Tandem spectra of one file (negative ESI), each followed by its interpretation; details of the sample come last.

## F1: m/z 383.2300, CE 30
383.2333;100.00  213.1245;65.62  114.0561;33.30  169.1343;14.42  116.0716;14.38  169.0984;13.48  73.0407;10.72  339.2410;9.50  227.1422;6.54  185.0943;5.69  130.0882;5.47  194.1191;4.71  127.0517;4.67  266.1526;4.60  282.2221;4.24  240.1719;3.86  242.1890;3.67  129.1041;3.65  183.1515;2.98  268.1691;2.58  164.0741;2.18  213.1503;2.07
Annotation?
Precursor loses CO2 to 339.2410. Ranked ion formulas (unconfirmed): C18H31N4O5- (score 0.65, explains 75%). The first would be C18H32N4O5 as [M-H]-. Assuming C18H31N4O5-: main product ions: 339.2410 C17H31N4O3-, 240.1719 C12H22N3O2-, 213.1245 C10H17N2O3-, 194.1191 C11H16NO2-, 169.1343 C9H17N2O-, 169.0984 C8H13N2O2-, 130.0882 C6H12NO2-, 129.1041 C6H13N2O-, 127.0517 C5H7N2O2-, 116.0716 C5H10NO2-, 114.0561 C5H8NO2-, 73.0407 C2H5N2O-. RT 3.5 min.

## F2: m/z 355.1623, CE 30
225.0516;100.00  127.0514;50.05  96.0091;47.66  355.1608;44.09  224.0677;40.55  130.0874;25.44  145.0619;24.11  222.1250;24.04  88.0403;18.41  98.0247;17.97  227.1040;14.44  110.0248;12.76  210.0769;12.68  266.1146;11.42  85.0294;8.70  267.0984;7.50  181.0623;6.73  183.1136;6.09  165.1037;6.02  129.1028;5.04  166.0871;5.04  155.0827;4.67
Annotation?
Ion formula C15H23N4O6-; adduct and structure open. This scan alone may not settle the call. RT 3.4 min.
Peak assignments: 85.0294: C4H5O2-; 88.0403: C3H6NO2-; 96.0091: C4H2NO2-; 98.0247: C4H4NO2-; 110.0248: C5H4NO2-; 127.0514: C5H7N2O2-; 129.1028: C6H13N2O-; 130.0874: C6H12NO2-; 145.0619: C5H9N2O3-; 155.0827: C7H11N2O2-; 165.1037: C9H13N2O-; 166.0871: C9H12NO2-; 181.0623: C8H9N2O3-; 183.1136: C9H15N2O2-; 210.0769: C10H12NO4-; 222.1250: C11H16N3O2-; 224.0677: C9H10N3O4-; 225.0516: C9H9N2O5-; 227.1040: C10H15N2O4-; 266.1146: C12H16N3O4-; 267.0984: C12H15N2O5-; 355.1608: C15H23N4O6- (precursor)

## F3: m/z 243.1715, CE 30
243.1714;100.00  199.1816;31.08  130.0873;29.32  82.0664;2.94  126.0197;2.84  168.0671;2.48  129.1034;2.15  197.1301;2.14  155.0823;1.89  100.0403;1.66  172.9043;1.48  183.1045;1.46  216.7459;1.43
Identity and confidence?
Ion C12H23N2O3-, likely [M-H]- of C12H24N2O3; structure open. Likely class: Carboxylic acids and derivatives. RT 3.4 min.
Structure candidates for C12H24N2O3 [M-H]-, most likely first: Leucylleucine, CC(C)CC(N)C(=O)NC(CC(C)C)C(=O)O, p=0.30; H-Leu-Ile-OH, CCC(C)C(NC(=O)C(N)CC(C)C)C(=O)O, p=0.13; H-Ile-Leu-OH, CCC(C)C(N)C(=O)NC(CC(C)C)C(=O)O, p=0.05; Isoleucylisoleucine, CCC(C)C(N)C(=O)NC(C(=O)O)C(C)CC, p=0.04; none of these, p=0.48
Peak assignments: 82.0664: C5H8N-; 100.0403: C4H6NO2-; 126.0197: C5H4NO3-; 129.1034: C6H13N2O-; 130.0873: C6H12NO2-; 155.0823: C7H11N2O2-; 197.1301: C10H17N2O2-; 199.1816: C11H23N2O-; 243.1714: C12H23N2O3- (precursor)

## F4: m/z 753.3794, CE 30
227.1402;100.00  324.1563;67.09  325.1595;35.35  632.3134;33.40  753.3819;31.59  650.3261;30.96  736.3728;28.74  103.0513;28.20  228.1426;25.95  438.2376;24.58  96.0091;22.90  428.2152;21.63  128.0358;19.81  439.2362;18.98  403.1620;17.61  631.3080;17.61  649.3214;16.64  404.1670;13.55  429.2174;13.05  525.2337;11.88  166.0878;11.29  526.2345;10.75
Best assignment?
Ion C33H53N8O12-, likely [M-H]- of C33H54N8O12; structure open. This scan alone may not settle the call. RT 3.6 min.
Peak assignments: 96.0091: C4H2NO2-; 103.0513: C3H7N2O2-; 128.0358: C5H6NO3-; 166.0878: C9H12NO2-; 227.1402: C11H19N2O3-; 324.1563: C15H22N3O5-; 404.1670: C16H26N3O9-; 428.2152: C18H30N5O7-; 525.2337: C26H37O11-; 526.2345: C17H34N8O11-•; 631.3080: C30H43N6O9-; 649.3214: C30H45N6O10-; 650.3261: C25H46N8O12-•; 753.3819: C33H53N8O12- (precursor)

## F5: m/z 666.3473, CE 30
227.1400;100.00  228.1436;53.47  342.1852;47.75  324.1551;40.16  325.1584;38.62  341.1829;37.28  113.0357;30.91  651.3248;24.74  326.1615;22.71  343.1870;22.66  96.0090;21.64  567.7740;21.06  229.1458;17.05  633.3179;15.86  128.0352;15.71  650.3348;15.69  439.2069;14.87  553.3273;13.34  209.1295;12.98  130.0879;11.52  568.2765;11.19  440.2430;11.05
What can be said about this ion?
Ion C30H48N7O10-, likely [M-H]- of C30H49N7O10; structure open. This scan alone may not settle the call. RT 3.6 min.
Peak assignments: 96.0090: C4H2NO2-; 113.0357: C4H5N2O2-; 128.0352: C5H6NO3-; 130.0879: C6H12NO2-; 209.1295: C11H17N2O2-; 227.1400: C11H19N2O3-; 324.1551: C13H20N6O4-•; 325.1584: C22H19N3-•; 341.1829: C15H25N4O5-; 342.1852: C22H22N4-•; 439.2069: C19H29N5O7-•; 568.2765: C29H38N5O7-; 651.3248: C29H45N7O10-•

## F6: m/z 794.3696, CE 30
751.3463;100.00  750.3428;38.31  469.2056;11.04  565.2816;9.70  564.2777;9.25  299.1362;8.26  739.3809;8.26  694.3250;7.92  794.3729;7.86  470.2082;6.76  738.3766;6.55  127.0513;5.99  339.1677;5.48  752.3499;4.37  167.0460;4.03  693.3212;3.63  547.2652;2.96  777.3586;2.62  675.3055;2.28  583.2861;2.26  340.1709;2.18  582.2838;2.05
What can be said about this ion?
Ion formula probably C34H52N9O13-. This scan alone may not settle the call. RT 3.4 min.

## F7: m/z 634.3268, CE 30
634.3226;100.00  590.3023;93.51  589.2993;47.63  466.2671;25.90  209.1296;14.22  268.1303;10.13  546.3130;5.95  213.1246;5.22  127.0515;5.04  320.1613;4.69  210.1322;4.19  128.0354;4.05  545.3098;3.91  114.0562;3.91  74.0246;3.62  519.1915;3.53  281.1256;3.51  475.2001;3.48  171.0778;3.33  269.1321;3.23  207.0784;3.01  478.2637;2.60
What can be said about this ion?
Ion formula C34H44N5O7-; adduct and structure open. This scan alone may not settle the call. RT 3.6 min.

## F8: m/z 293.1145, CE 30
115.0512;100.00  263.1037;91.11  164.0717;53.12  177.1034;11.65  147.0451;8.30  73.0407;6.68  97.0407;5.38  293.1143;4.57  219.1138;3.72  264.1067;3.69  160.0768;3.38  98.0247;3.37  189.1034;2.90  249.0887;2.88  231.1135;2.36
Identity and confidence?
Likely CC(=O)NC(CO)C(=O)NC(Cc1ccccc1)C(=O)O or a close isomer (C14H18N2O5, [M-H]-). Likely class: Carboxylic acids and derivatives. RT 3.6 min.
Structure candidates for C14H18N2O5 [M-H]-, most likely first: CC(=O)NC(CO)C(=O)NC(Cc1ccccc1)C(=O)O, p=0.78; none of these, p=0.22
Peak assignments: 73.0407: C2H5N2O-; 97.0407: C4H5N2O-; 115.0512: C4H7N2O2-; 147.0451: C9H7O2-; 164.0717: C9H10NO2-; 177.1034: C10H13N2O-; 263.1037: C13H15N2O4-; 293.1143: C14H17N2O5- (precursor)

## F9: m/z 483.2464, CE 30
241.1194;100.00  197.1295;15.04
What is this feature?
Ion formula probably C22H35N4O8-. RT 3.5 min.
Peak assignments: 197.1295: C10H17N2O2-; 241.1194: C11H17N2O4-

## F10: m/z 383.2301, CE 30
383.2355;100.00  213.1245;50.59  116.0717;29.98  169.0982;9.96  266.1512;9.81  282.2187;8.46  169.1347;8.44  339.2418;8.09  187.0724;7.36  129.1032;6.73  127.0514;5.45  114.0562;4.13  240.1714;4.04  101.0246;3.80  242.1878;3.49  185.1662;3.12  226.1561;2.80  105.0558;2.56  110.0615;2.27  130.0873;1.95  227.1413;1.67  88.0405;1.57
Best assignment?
Ranked ion formulas (unconfirmed): C18H31N4O5- (score 0.80, explains 92%). The first would be C18H32N4O5 as [M-H]-. Assuming C18H31N4O5-: fragment formulas: 282.2187 C15H28N3O2-, 266.1512 C13H20N3O3-, 242.1878 C12H24N3O2-, 240.1714 C12H22N3O2-, 226.1561 C11H20N3O2-, 213.1245 C10H17N2O3-, 187.0724 C7H11N2O4-, 185.1662 C10H21N2O-, 169.1347 C9H17N2O-, 169.0982 C8H13N2O2-, 129.1032 C6H13N2O-, 127.0514 C5H7N2O2-, 116.0717 C5H10NO2-, 114.0562 C5H8NO2-, 110.0615 C6H8NO-, 105.0558 C4H9O3-, 101.0246 C4H5O3-. RT 3.4 min.

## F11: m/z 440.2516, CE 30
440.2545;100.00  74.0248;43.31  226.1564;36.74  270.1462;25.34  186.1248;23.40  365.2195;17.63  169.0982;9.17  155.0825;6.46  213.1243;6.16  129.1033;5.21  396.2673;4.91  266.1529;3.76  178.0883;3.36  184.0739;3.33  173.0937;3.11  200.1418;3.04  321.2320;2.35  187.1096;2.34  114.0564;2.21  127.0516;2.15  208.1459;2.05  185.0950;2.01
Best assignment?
Precursor loses C2H5NO2 to 365.2195. Ranked ion formulas (unconfirmed): C20H34N5O6- (score 0.56, explains 87%). The first would be C20H35N5O6 as [M-H]-. Assuming C20H34N5O6-: fragment formulas: 365.2195 C18H29N4O4-, 270.1462 C12H20N3O4-, 226.1564 C11H20N3O2-, 213.1243 C10H17N2O3-, 208.1459 C11H18N3O-, 187.1096 C8H15N2O3-, 186.1248 C8H16N3O2-, 178.0883 C10H12NO2-, 173.0937 C7H13N2O3-, 169.0982 C8H13N2O2-, 155.0825 C7H11N2O2-, 129.1033 C6H13N2O-, 127.0516 C5H7N2O2-, 114.0564 C5H8NO2-, 74.0248 C2H4NO2-. RT 3.3 min.

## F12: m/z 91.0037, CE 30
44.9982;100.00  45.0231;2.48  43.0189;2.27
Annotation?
Ion formula C2H3O4-; adduct and structure open. This scan alone may not settle the call. RT 3.5 min.
Peak assignments: 44.9982: CHO2-

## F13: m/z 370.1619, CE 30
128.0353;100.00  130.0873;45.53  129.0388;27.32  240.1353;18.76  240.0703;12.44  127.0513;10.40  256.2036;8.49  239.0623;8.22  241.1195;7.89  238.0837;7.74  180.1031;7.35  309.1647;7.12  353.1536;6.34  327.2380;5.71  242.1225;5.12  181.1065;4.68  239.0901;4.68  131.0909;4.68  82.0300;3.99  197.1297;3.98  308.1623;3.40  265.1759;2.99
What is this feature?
Ion C16H24N3O7-, likely [M-H]- of C16H25N3O7; structure open. RT 3.5 min.
Peak assignments: 127.0513: C5H7N2O2-; 128.0353: C5H6NO3-; 130.0873: C6H12NO2-; 180.1031: C10H14NO2-; 238.0837: C10H12N3O4-; 240.1353: C11H18N3O3-; 241.1195: C11H17N2O4-

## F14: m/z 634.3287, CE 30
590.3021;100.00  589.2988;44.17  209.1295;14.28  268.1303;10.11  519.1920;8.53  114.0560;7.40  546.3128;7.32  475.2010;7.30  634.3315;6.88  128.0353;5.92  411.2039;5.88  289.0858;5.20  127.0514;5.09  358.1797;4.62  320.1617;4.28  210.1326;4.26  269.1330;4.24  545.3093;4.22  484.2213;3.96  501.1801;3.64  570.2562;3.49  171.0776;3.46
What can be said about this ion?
Ion formula C30H45N6O9-; adduct and structure open. The selected precursor is its M+1 isotope peak. The spectrum may be mixed. RT 3.5 min.

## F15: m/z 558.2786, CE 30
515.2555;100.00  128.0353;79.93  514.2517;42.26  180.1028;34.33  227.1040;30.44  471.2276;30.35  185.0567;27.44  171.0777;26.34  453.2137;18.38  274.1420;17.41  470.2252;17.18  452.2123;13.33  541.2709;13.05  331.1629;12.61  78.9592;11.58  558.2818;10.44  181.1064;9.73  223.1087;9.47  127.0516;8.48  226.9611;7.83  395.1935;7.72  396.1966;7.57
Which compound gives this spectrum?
Ion C24H40N5O10-, likely [M-H]- of C24H41N5O10; structure open. This scan alone may not settle the call. RT 3.3 min.
Peak assignments: 127.0516: C5H7N2O2-; 128.0353: C5H6NO3-; 171.0777: C7H11N2O3-; 180.1028: C10H14NO2-; 185.0567: C7H9N2O4-; 223.1087: C11H15N2O3-; 227.1040: C10H15N2O4-; 331.1629: C13H23N4O6-; 395.1935: C18H27N4O6-; 452.2123: C17H32N4O10-•; 470.2252: C20H32N5O8-; 514.2517: C22H36N5O9-; 558.2818: C24H40N5O10- (precursor)

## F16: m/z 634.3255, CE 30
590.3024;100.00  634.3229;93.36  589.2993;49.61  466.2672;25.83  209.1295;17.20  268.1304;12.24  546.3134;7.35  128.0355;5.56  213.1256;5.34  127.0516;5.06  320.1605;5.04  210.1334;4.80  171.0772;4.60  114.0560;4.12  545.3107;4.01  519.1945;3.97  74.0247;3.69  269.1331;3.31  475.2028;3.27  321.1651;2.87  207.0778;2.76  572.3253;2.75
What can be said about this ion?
Ion formula C34H44N5O7-; adduct and structure open. This scan alone may not settle the call. RT 3.6 min.

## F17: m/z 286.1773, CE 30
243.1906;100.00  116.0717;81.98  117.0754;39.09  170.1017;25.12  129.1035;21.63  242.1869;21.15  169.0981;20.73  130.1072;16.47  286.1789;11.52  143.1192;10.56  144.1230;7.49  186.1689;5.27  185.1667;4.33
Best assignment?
Ion formula C13H24N3O4-; adduct and structure open. May be an in-source fragment. RT 3.3 min.

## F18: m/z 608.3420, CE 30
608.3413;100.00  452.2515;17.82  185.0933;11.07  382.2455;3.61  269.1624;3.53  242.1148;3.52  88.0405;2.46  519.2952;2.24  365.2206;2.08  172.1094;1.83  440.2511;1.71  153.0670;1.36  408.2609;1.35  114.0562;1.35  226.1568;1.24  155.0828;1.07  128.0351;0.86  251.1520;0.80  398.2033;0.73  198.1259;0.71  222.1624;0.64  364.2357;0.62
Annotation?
Ion C28H46N7O8-, likely [M-H]- of C28H47N7O8; structure open. Likely class: Polypeptides. RT 3.4 min.
Peak assignments: 88.0405: C3H6NO2-; 114.0562: C5H8NO2-; 128.0351: C5H6NO3-; 153.0670: C7H9N2O2-; 155.0828: C7H11N2O2-; 172.1094: C7H14N3O2-; 185.0933: C8H13N2O3-; 226.1568: C11H20N3O2-; 242.1148: C10H16N3O4-; 251.1520: C12H19N4O2-; 269.1624: C12H21N4O3-; 440.2511: C20H34N5O6-; 452.2515: C21H34N5O6-; 608.3413: C28H46N7O8- (precursor)

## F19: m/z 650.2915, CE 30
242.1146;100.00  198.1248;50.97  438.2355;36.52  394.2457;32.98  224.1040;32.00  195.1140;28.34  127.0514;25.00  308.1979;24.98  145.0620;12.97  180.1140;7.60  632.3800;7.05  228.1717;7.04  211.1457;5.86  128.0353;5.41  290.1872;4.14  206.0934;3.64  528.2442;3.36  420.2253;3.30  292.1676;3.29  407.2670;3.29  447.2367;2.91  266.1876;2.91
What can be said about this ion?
By mass alone: 145.0620 C5H9N2O3-, 128.0353 C5H6NO3-, 127.0514 C5H7N2O2-. Ranked ion formulas (unconfirmed): C35H44N3O7S- (score 0.08, explains 97%). The spectrum may be mixed. RT 3.5 min.

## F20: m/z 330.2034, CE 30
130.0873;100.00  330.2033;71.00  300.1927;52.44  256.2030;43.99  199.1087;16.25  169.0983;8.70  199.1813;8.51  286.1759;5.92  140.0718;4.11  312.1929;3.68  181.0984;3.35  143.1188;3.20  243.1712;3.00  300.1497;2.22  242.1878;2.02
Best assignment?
Tentatively Ser-Leu-Ile, CCC(C)C(NC(=O)C(CC(C)C)NC(=O)C(N)CO)C(=O)O or a related isomer (C15H29N3O5, [M-H]-). Likely class: Carboxylic acids and derivatives. RT 3.5 min.
Structure candidates for C15H29N3O5 [M-H]-, most likely first: Ser-Leu-Leu, CC(C)CC(NC(=O)C(CC(C)C)NC(=O)C(N)CO)C(=O)O, p=0.06; Ser-Ile-Leu, CCC(C)C(NC(=O)C(N)CO)C(=O)NC(CC(C)C)C(=O)O, p=0.05; Ser-Ile-Ile, CCC(C)C(NC(=O)C(NC(=O)C(N)CO)C(C)CC)C(=O)O, p=0.04; Ser-Leu-Ile, CCC(C)C(NC(=O)C(CC(C)C)NC(=O)C(N)CO)C(=O)O, p=0.04; none of these, p=0.81
Peak assignments: 130.0873: C6H12NO2-; 140.0718: C7H10NO2-; 169.0983: C8H13N2O2-; 199.1087: C9H15N2O3-; 199.1813: C11H23N2O-; 256.2030: C13H26N3O2-; 300.1927: C14H26N3O4-; 330.2033: C15H28N3O5- (precursor)

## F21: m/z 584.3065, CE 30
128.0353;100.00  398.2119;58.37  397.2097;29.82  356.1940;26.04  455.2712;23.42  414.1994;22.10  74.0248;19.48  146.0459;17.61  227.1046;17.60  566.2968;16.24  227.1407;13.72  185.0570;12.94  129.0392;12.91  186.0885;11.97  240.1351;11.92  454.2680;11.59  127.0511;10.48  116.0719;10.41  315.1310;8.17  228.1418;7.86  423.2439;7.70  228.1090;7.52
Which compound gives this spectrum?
Ion C25H42N7O9-, likely [M-H]- of C25H43N7O9; structure open. This scan alone may not settle the call. RT 3.3 min.
Peak assignments: 74.0248: C2H4NO2-; 116.0719: C5H10NO2-; 127.0511: C5H7N2O2-; 128.0353: C5H6NO3-; 146.0459: C5H8NO4-; 185.0570: C7H9N2O4-; 186.0885: C7H12N3O3-; 227.1407: C11H19N2O3-; 240.1351: C11H18N3O3-; 315.1310: C12H19N4O6-; 356.1940: C15H26N5O5-; 397.2097: C18H29N4O6-; 414.1994: C17H28N5O7-; 454.2680: C21H36N5O6-

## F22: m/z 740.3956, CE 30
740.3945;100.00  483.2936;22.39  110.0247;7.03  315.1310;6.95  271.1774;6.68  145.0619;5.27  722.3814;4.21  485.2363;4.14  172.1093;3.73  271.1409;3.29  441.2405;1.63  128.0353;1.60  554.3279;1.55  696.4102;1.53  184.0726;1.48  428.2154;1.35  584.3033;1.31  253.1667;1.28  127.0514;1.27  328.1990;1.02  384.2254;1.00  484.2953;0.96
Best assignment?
By mass alone: 172.1093 C7H14N3O2-, 145.0619 C5H9N2O3-, 128.0353 C5H6NO3-, 127.0514 C5H7N2O2-, 110.0247 C5H4NO2-. Ranked ion formulas (unconfirmed): C32H54N9O11- (score 0.36, explains 91%). RT 3.4 min.

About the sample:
Organism: Lacticaseibacillus casei
Mass spectrometer: Thermo Orbitrap Exploris 120
Method: negative ion mode, reversed phase
Material: bacterial cells
Treatment: hydrogen peroxide oxidative stress
Genotype: evolved strain
Dose: 1.5 mM
Medium: MRS
Time: 2 hours
Study: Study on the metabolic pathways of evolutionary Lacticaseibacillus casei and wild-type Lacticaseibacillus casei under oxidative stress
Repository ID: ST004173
